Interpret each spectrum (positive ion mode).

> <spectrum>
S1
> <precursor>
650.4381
(169.1057 : 92), (184.0731 : 999) (C5H15NO4P+), (185.0747 : 136),
(340.7223 : 100), (488.2764 : 93), (502.0053 : 95),
(543.1617 : 122), (550.9211 : 95), (648.3533 : 122),
(650.4400 : 121) (C33H65NO9P+ (precursor))
ID: Likely the lipid PC 25:1;O (C33H64NO9P, [M+H]+). Confidence 0.74. tR 10.0 min.

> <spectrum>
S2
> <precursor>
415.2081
(107.0838 : 117), (117.0802 : 102), (119.0851 : 999) (C9H11+),
(120.0908 : 293), (121.0902 : 106), (135.0771 : 100) (C7H12NaO+),
(156.0719 : 96), (307.9026 : 104), (331.9874 : 94),
(342.0972 : 103)
ID: Ion formula probably C22H32NaO6+. Confidence 0.53. tR 7.8 min.

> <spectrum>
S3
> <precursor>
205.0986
(115.0524 : 230), (118.0638 : 878) (C8H8N+), (130.0642 : 285) (C9H8N+),
(132.0792 : 215) (C9H10N+), (142.0647 : 201) (C10H8N+), (143.0721 : 495) (C10H9N+•),
(144.0806 : 343) (C10H10N+), (146.0594 : 999) (C9H8NO+), (170.0587 : 257) (C11H8NO+),
(188.0698 : 217) (C11H10NO2+)
ID: Tentatively Tryptophan, NC(Cc1c[nH]c2ccccc12)C(=O)O (C11H12N2O2, [M+H]+). Confidence 0.70. tR 1.0 min.
Possible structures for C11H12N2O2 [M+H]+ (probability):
Tryptophan, NC(Cc1c[nH]c2ccccc12)C(=O)O, p=0.70
not listed, p=0.30

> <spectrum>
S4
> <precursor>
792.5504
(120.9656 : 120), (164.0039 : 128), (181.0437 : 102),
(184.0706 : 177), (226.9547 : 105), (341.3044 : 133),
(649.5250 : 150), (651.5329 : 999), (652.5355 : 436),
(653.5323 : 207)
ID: The ion is C45H79NO8P+. tR 13.6 min.

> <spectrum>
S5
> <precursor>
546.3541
(104.1043 : 161), (124.9967 : 119), (146.9824 : 84) (C4H4O4P+),
(184.0728 : 999) (C5H15NO4P+), (185.0750 : 112), (339.2959 : 82),
(340.1821 : 48), (485.2476 : 59), (528.3347 : 55),
(546.3484 : 166) (C28H53NO7P+ (precursor))
ID: Ion C28H53NO7P+, likely [M+H]+ of C28H52NO7P; structure open. Class: Glycerophospholipids. Confidence 0.85. tR 8.8 min.

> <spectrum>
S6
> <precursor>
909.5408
(283.0167 : 999), (284.0222 : 215), (286.9872 : 83),
(443.2407 : 70), (627.5244 : 90), (628.5275 : 74),
(629.5519 : 101) (C41H73O4+), (650.5301 : 77), (651.5430 : 89),
(909.5410 : 201) (C47H83NaO13P+ (precursor))
ID: Ion C47H83NaO13P+, likely [M+Na]+ of C47H83O13P; structure open. Confidence 0.74. tR 13.1 min.

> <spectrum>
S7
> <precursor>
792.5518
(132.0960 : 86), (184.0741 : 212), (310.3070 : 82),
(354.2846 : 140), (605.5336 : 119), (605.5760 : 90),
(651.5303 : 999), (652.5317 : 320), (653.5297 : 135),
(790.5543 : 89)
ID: The ion is C45H79NO8P+. tR 13.5 min.

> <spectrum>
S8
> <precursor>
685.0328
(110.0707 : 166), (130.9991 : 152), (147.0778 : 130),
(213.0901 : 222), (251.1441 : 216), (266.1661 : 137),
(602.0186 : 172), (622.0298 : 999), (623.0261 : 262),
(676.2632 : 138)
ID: No formula scored well. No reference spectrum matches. tR 2.9 min.

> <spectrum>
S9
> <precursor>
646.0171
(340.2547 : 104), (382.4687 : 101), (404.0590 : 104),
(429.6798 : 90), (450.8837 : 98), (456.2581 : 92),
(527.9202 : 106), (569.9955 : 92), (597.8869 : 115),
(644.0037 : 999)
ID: No formula scored well. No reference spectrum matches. tR 0.9 min.

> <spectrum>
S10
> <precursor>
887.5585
(203.1766 : 158), (267.2633 : 161), (283.0192 : 999),
(341.3012 : 384) (C21H41O3+), (342.3111 : 189), (627.5307 : 755),
(628.5359 : 592), (629.5490 : 445), (885.5387 : 201),
(887.5495 : 131) (C45H85NaO13P+ (precursor))
ID: Ion C45H85NaO13P+, likely [M+Na]+ of C45H85O13P; structure open. Class: Glycerophospholipids. Confidence 0.74. tR 12.9 min.

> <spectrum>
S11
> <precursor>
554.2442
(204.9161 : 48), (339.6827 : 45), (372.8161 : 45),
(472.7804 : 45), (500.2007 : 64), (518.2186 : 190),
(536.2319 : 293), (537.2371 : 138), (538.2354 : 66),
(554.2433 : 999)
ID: Precursor loses H2O to 536.2319. Formula candidates: C34H37NO4P+ 0.09. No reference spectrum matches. tR 5.2 min.

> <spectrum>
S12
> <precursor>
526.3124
(98.9827 : 109) (H4O4P+), (155.0090 : 209) (C3H8O5P+), (173.0204 : 107) (C3H10O6P+),
(184.0726 : 519) (C5H15NO4P+), (267.2677 : 71) (C18H35O+), (341.3043 : 999) (C21H41O3+),
(342.3077 : 310), (354.2992 : 128) (C21H40NO3+), (421.2693 : 71) (C21H42O6P+),
(524.3644 : 115)
ID: Tentatively the lipid LPS 18:0 (C24H48NO9P, [M+H]+). Confidence 0.56. tR 9.4 min.

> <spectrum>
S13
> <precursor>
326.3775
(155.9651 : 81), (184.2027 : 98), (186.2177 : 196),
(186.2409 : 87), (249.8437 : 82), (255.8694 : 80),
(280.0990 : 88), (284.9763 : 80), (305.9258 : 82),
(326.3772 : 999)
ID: Ion formula probably C22H48N+. tR 10.1 min.

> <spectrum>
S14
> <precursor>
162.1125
(101.0601 : 88) (C5H9O2+), (102.0914 : 686) (C5H12NO+), (103.0384 : 679) (C4H7O3+),
(103.0936 : 93), (128.0783 : 95), (146.9407 : 84),
(148.9524 : 100), (160.1008 : 73), (160.1333 : 153),
(162.1126 : 999) (C7H16NO3+ (precursor))
ID: The ion is C7H16NO3+. Class: Organonitrogen compounds. A better scan would help confirm this. Confidence 0.97. tR 0.3 min.

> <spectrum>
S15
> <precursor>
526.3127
(104.1061 : 241) (C5H14NO+), (124.9988 : 289) (C2H6O4P+), (155.0077 : 260),
(173.0195 : 163) (C3H10O6P+), (184.0726 : 764) (C5H15NO4P+), (341.3023 : 999) (C21H41O3+),
(342.3061 : 249), (354.2986 : 144) (C21H40NO3+), (506.3673 : 149),
(524.3660 : 215)
ID: Tentatively the lipid LPS 18:0 (C24H48NO9P, [M+H]+). Confidence 0.53. tR 9.6 min.

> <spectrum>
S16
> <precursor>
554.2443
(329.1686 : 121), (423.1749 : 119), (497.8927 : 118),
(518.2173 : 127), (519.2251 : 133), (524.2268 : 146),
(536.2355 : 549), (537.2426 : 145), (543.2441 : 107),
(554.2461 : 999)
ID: Precursor loses H2O to 536.2355. Formula candidates: C27H35F3N3O6+ 0.11. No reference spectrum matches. tR 5.1 min.

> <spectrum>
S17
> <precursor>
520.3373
(104.1058 : 224) (C5H14NO+), (124.9976 : 90), (146.9812 : 165),
(184.0731 : 999) (C5H15NO4P+), (185.0749 : 127), (258.1085 : 106) (C8H21NO6P+),
(313.2756 : 153), (338.2834 : 74), (459.2467 : 102),
(520.3348 : 178) (C26H51NO7P+ (precursor))
ID: Tentatively the lipid LPC 18:2 (C26H50NO7P, [M+H]+). Confidence 0.52. tR 8.6 min.

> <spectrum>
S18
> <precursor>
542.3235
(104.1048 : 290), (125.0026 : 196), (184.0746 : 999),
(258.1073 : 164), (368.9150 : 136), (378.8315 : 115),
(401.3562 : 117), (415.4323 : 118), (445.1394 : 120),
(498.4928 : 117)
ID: The ion is C28H49NO7P+. Much of the strong signal is not assigned to this ion. tR 8.2 min.

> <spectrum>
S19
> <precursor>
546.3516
(104.1060 : 343) (C5H14NO+), (146.9825 : 176), (184.0738 : 112),
(341.3048 : 242) (C21H41O3+), (461.2623 : 213) (C21H43NaO7P+), (477.2279 : 117),
(487.2764 : 999) (C23H45NaO7P+), (488.2798 : 324), (489.2896 : 95),
(546.3469 : 225) (C26H54NNaO7P+ (precursor))
ID: Tentatively the lipid LPC 18:0 (C26H54NO7P, [M+Na]+). Confidence 0.68. tR 9.5 min.

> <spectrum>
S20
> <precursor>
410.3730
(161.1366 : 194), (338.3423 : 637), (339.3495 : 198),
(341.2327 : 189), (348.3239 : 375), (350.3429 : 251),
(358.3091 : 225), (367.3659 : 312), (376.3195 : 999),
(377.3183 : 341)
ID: Precursor loses HNCO to 367.3659. Formula candidates: C24H48N3O2+ 0.87. The first would be C24H47N3O2 as [M+H]+. If C24H48N3O2+: fragments: 367.3659 C23H47N2O+, 350.3429 C23H44NO+, 348.3239 C23H42NO+, 338.3423 C22H44NO+. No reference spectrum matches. tR 8.2 min.

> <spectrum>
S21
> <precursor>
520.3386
(104.1057 : 176) (C5H14NO+), (105.1095 : 48), (124.9989 : 82) (C2H6O4P+),
(184.0732 : 999) (C5H15NO4P+), (185.0755 : 85), (313.2739 : 46) (C19H37O3+),
(337.2713 : 54) (C21H37O3+), (502.3251 : 80) (C26H49NO6P+), (503.3275 : 48),
(520.3381 : 174) (C26H51NO7P+ (precursor))
ID: Ion C26H51NO7P+, likely [M+H]+ of C26H50NO7P; structure open. Class: Glycerophospholipids. Confidence 0.96. tR 8.5 min.

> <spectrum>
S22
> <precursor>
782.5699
(184.0723 : 999) (C5H15NO4P+), (185.0778 : 59), (380.8257 : 73),
(405.7867 : 64), (489.4306 : 78) (C32H57O3+), (576.9800 : 73),
(641.5715 : 102), (642.5894 : 87), (743.4391 : 64),
(782.5685 : 178) (C44H81NO8P+ (precursor))
ID: Likely the lipid PC 36:4 (C44H80NO8P, [M+H]+). Confidence 0.74. tR 13.3 min.

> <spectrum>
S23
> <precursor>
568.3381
(98.9822 : 74), (104.1066 : 273) (C5H14NO+), (124.9980 : 155),
(184.0733 : 999) (C5H15NO4P+), (258.1105 : 48), (301.7316 : 44),
(507.2472 : 101), (509.2556 : 54), (550.3243 : 44) (C30H49NO6P+),
(551.3400 : 42)
ID: Likely the lipid LPC 22:6 (C30H50NO7P, [M+H]+). Confidence 0.74. tR 8.6 min.

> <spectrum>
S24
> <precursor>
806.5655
(104.1103 : 84), (146.9783 : 110), (184.0734 : 999) (C5H15NO4P+),
(185.0759 : 172), (223.0649 : 92), (625.5109 : 124),
(667.6077 : 87), (783.7027 : 73), (804.5774 : 80),
(806.5718 : 87) (C46H81NO8P+ (precursor))
ID: Likely the lipid PC 38:6 (C46H80NO8P, [M+H]+). Confidence 0.74. tR 13.1 min.

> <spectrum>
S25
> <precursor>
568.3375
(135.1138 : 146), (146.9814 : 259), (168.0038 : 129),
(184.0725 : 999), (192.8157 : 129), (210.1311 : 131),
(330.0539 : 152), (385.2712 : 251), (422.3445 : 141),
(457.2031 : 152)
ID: Ion formula probably C30H51NO7P+. Much of the strong signal is not assigned to this ion. tR 8.5 min.

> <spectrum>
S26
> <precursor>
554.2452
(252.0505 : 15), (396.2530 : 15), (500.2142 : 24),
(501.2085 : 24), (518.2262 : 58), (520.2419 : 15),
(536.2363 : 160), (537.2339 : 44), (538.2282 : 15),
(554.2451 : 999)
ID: Precursor loses H2O to 536.2363, 2 H2O to 518.2262, 3 H2O to 500.2142. No formula scored well. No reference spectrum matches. tR 5.8 min.

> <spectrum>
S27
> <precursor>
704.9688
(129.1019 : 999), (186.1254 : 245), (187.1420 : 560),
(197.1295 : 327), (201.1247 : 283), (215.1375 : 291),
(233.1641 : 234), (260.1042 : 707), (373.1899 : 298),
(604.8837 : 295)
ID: No formula scored well. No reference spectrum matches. tR 5.4 min.

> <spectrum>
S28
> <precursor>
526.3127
(98.9829 : 103) (H4O4P+), (109.0996 : 67) (C8H13+), (155.0104 : 165) (C3H8O5P+),
(173.0208 : 75) (C3H10O6P+), (184.0726 : 604) (C5H15NO4P+), (341.3040 : 999) (C21H41O3+),
(342.3083 : 372), (343.3094 : 53), (354.2995 : 144) (C21H40NO3+),
(355.3027 : 57)
ID: Tentatively the lipid LPS 18:0 (C24H48NO9P, [M+H]+). Confidence 0.56. tR 9.4 min.

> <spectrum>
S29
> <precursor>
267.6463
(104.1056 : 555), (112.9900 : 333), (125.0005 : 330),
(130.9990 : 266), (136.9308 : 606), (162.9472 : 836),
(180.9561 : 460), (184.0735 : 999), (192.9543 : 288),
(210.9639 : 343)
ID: Likely inorganic or metal-containing ion. A better scan would help confirm this. Confidence 0.70. tR 8.7 min.

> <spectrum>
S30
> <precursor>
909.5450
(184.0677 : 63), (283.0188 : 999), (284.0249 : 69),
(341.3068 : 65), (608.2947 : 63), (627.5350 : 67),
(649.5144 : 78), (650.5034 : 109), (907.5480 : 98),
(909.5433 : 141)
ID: Likely the lipid PI 38:4 (C47H83O13P, [M+Na]+). Confidence 0.74. tR 12.0 min.

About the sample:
Source: Mus musculus
MS platform: maXis
Preparation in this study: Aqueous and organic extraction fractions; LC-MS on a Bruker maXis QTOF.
Sample: extract: aqueous
Dataset: Mouse dataset
